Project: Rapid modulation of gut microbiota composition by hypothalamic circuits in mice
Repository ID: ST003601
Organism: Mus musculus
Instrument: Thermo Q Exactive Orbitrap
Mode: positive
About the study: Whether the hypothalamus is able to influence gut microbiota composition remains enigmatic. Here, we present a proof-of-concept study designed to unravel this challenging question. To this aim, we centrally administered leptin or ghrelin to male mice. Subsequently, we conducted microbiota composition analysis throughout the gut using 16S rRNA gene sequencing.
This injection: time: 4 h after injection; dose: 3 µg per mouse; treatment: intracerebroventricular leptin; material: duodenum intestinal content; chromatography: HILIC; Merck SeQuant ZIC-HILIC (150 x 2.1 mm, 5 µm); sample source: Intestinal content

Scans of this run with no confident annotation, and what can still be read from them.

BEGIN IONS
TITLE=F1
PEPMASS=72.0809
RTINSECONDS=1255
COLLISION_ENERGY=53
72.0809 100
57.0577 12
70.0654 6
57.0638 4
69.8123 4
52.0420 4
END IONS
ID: Composition C4H10N+; not identified further.

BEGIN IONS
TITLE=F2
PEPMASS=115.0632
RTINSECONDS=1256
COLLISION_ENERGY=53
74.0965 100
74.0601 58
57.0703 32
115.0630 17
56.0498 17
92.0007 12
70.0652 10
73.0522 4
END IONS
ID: Low-mass fragments fit 74.0601 C3H8NO+, 70.0652 C4H8N+, 57.0703 C4H9+, 56.0498 C3H6N+. Formula: undetermined. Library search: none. The spectrum may be mixed.

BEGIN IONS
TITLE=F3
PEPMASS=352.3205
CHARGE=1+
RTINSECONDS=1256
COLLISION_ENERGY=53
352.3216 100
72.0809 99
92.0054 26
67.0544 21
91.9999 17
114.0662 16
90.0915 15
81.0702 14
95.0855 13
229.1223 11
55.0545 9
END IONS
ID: [M+H]+ of C22H41NO2; a weak lead is 2-(dimethylamino)ethyl (9Z,12Z)-octadeca-9,12-dienoate, CCCCCC=CCC=CCCCCCCCC(=O)OCCN(C)C or something close to it.
Chance of each structure for C22H41NO2 [M+H]+: 0.53 2-(dimethylamino)ethyl (9Z,12Z)-octadeca-9,12-dienoate, CCCCCC=CCC=CCCCCCCCC(=O)OCCN(C)C; 0.05 N-(1-hydroxybutan-2-yl)octadeca-9,12-dienamide, CCCCCC=CCC=CCCCCCCCC(=O)NC(CC)CO; 0.42 none of these
Peak formulas, by exact mass: 55.0545 = C4H7+; 67.0544 = C5H7+; 72.0809 = C4H10N+; 81.0702 = C6H9+; 90.0915 = C4H12NO+; 95.0855 = C7H11+; 352.3216 = C22H42NO2+ (precursor)

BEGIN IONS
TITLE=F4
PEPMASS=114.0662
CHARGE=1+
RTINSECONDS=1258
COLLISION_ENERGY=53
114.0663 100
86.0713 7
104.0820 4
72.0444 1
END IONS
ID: [M+H]+ of C4H7N3O, probably Creatinine, CN1CC(=O)NC1=N.
Chance of each structure: 0.71 Creatinine, CN1CC(=O)NC1=N as [M+H]+; 0.05 Creatine, CN(CC(=O)O)C(=N)N as [M+H-H2O]+; 0.24 none of these
Peak formulas, by exact mass: 72.0444 = C3H6NO+ (loss of CH2N2); 86.0713 = C3H8N3+ (loss of CO); 114.0663 = C4H8N3O+ (precursor)

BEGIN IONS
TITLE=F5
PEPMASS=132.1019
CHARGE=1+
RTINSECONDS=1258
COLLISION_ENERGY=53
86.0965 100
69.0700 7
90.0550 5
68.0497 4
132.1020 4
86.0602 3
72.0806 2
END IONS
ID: [M+H]+ of C6H13NO2; a weak lead is Leucine, CC(C)CC(N)C(=O)O or something close to it.
Chance of each structure for C6H13NO2 [M+H]+: 0.55 Leucine, CC(C)CC(N)C(=O)O; 0.45 none of these
Peak formulas, by exact mass: 68.0497 = C4H6N+ (loss of C2H8O2); 69.0700 = C5H9+ (loss of CH5NO2); 86.0965 = C5H12N+ (loss of CH2O2); 90.0550 = C3H8NO2+ (loss of C3H6); 132.1020 = C6H14NO2+ (precursor)

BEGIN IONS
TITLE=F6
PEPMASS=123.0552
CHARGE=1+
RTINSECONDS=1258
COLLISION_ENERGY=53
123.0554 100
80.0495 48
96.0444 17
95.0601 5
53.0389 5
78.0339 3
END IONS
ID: [M+H]+ of C6H6N2O, probably Nicotinamide, NC(=O)c1cccnc1. Likely class: Pyridines and derivatives.
Chance of each structure for C6H6N2O [M+H]+: 0.71 Nicotinamide, NC(=O)c1cccnc1; 0.04 Isonicotinamide, NC(=O)c1ccncc1; 0.25 none of these
Peak formulas, by exact mass: 53.0389 = C4H5+ (loss of C2H2N2O); 78.0339 = C5H4N+ (loss of CH3NO); 80.0495 = C5H6N+ (loss of HNCO); 95.0601 = C5H7N2+ (loss of CO); 96.0444 = C5H6NO+ (loss of HCN); 123.0554 = C6H7N2O+ (precursor)

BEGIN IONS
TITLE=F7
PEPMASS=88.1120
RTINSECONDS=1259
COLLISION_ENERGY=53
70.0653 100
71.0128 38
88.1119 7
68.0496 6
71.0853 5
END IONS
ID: Composition C5H14N+; not identified further. The spectrum may be mixed.

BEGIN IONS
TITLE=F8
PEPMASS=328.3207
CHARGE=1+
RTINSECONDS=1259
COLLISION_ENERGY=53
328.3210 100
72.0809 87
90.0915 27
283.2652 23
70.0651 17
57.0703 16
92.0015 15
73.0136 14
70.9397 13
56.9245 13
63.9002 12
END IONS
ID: Ion C20H42NO2+, likely [M+H]+ of C20H41NO2; structure open. A better scan would help confirm this.
Chance of each structure for C20H41NO2 [M+H]+: 0.09 1-(dimethylamino)ethyl hexadecanoate, CCCCCCCCCCCCCCCC(=O)OC(C)N(C)C; 0.05 2-(dimethylamino)ethyl hexadecanoate, CCCCCCCCCCCCCCCC(=O)OCCN(C)C; 0.86 none of these
Peak formulas, by exact mass: 57.0703 = C4H9+; 70.0651 = C4H8N+; 72.0809 = C4H10N+; 90.0915 = C4H12NO+; 328.3210 = C20H42NO2+ (precursor)

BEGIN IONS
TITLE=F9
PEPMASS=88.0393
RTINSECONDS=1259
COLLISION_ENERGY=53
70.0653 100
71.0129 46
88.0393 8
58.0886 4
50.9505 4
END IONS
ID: Composition C3H6NO2+; not identified further. The spectrum may be mixed.

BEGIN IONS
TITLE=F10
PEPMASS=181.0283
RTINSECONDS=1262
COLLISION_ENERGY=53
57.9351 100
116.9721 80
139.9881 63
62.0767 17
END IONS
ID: Reads as inorganic or metal-containing ion.

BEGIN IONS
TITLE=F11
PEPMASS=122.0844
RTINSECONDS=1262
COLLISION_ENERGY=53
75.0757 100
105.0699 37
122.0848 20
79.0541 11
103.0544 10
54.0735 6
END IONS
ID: Low-mass fragments fit 79.0541 C6H7+. Formula: undetermined. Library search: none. The spectrum may be mixed.

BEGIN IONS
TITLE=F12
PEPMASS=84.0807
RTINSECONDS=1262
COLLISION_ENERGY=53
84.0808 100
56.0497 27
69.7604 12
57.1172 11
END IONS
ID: Composition C5H10N+; not identified further. A better scan would help confirm this. The spectrum may be mixed.
Chance of each structure for C5H9N [M+H]+: 0.14 Pentanenitrile, CCCCC#N; 0.04 2-Methylbutyronitrile, CCC(C)C#N; 0.03 2-methyl-1-azabicyclo[1.1.1]pentane, CC1C2CN1C2; 0.79 none of these
Peak formulas, by exact mass: 56.0497 = C3H6N+ (loss of C2H4); 84.0808 = C5H10N+ (precursor)

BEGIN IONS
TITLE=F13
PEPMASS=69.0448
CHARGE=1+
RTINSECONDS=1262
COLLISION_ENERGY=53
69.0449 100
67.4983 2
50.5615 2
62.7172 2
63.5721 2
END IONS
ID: Composition C3H5N2+; not identified further. May be an in-source fragment.

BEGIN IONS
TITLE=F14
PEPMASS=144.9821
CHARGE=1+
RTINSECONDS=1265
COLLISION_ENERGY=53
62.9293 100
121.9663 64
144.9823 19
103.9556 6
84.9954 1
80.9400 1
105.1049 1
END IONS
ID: Reads as inorganic or metal-containing ion.

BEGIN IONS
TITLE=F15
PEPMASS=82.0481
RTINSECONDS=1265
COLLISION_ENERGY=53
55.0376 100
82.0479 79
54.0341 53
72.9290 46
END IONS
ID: Composition C4H5N2+; not identified further. What was isolated is the M+1 isotope of that ion.
